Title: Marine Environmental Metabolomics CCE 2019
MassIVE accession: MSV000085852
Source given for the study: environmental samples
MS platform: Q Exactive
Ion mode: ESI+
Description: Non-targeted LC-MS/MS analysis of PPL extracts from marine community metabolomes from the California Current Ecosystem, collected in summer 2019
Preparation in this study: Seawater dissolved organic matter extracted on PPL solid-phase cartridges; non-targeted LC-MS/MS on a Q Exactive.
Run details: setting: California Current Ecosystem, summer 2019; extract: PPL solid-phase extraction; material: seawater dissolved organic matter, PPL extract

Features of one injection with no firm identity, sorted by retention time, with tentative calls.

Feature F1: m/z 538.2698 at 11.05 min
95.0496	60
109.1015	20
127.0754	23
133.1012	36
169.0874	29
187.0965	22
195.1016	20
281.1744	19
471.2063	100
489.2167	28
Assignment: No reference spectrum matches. Formula: undetermined. Low-mass fragments fit 133.1012 C10H13+, 127.0754 C7H11O2+, 109.1015 C8H13+, 95.0496 C6H7O+.

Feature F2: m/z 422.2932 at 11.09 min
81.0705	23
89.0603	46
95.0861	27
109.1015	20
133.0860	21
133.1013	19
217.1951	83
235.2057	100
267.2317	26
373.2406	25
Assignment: Likely formula C21H40O5S ([M+NH4]+, ion C21H44NO5S+). (p = 0.85).
Assigned peaks: 373.2406 = C20H37O4S+ (CH7NO lost) | 267.2317 = C17H31O2+ | 217.1951 = C16H25+ | 133.1013 = C10H13+ | 109.1015 = C8H13+ | 95.0861 = C7H11+ | 81.0705 = C6H9+

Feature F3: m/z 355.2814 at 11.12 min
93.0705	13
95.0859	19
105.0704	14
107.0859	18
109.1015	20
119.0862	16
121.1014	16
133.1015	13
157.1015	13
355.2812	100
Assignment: Likely formula C19H40O4 ([M+Na]+, ion C19H40NaO4+). Likely class: Organooxygen compounds. Another ion of the same compound would help confirm this. (p = 0.84).
Assigned peaks: 355.2812 = C19H40NaO4+ precursor | 133.1015 = C10H13+ | 121.1014 = C9H13+ | 119.0862 = C9H11+ | 109.1015 = C8H13+ | 107.0859 = C8H11+ | 105.0704 = C8H9+ | 95.0859 = C7H11+ | 93.0705 = C7H9+
